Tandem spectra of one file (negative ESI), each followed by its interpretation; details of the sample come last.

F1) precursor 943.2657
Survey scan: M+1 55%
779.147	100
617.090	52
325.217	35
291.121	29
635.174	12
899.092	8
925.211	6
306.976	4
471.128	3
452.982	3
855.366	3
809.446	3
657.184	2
Best ion formula, uncertain: C48H47O20-. This scan alone may not settle the call. RT 3689 s. CE 35.
Peaks: 325.217: C22H29O2-; 779.147: C37H31O19-

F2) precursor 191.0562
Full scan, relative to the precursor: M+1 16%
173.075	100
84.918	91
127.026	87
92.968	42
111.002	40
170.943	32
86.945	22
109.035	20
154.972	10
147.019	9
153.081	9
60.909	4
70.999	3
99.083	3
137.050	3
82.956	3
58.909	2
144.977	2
Best ion formula, uncertain: C7H11O6-. This scan alone may not settle the call. Much of the strong signal is not assigned to this ion. RT 3697 s. CE 35.

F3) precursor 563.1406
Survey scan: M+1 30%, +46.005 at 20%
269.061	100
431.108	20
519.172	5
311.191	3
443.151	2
Best ion formula, uncertain: C26H27O14-. This ion alone may not settle the call. RT 3700 s. CE 35.

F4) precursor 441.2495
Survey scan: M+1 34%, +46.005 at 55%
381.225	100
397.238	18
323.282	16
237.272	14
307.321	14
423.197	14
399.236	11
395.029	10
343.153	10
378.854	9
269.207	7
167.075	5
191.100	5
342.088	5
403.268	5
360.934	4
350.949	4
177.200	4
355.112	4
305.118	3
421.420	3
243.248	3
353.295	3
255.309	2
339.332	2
Best ion formula, uncertain: C23H37O8-. RT 3702 s. CE 35.

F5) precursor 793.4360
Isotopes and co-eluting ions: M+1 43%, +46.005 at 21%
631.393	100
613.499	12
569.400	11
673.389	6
Ion formula C42H65O14-; adduct and structure open. RT 3704 s. CE 35.

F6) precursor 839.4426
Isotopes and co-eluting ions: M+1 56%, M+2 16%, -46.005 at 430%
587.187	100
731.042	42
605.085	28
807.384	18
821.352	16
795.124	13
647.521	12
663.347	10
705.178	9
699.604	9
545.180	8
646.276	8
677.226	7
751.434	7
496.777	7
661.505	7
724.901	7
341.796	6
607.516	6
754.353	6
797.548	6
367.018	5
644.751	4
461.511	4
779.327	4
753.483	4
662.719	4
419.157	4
Best ion formula, uncertain: C43H67O16-. This scan alone may not settle the call. Much of the strong signal is not assigned to this ion. RT 3711 s. CE 35.

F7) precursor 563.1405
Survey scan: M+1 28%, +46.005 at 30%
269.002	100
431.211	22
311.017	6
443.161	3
Best ion formula, uncertain: C26H27O14-. This scan alone may not settle the call. RT 3724 s. CE 35.

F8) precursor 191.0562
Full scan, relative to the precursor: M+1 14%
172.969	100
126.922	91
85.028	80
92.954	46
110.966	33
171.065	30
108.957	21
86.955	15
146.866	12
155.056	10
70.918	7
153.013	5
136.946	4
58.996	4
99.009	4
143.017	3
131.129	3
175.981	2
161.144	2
Best ion formula, uncertain: C7H11O6-. Much of the strong signal is not assigned to this ion. RT 3736 s. CE 35.

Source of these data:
Listed for the study as a whole: Petroselinum crispum, blank sample
Mass spectrometer: LTQ-FT (Thermo Fisher Scientific)
This injection: treatment: greenhouse grown; cultivar: Paramount; tissue: shoot; organism: Petroselinum crispum
Study: LC-MS analysis of parsley
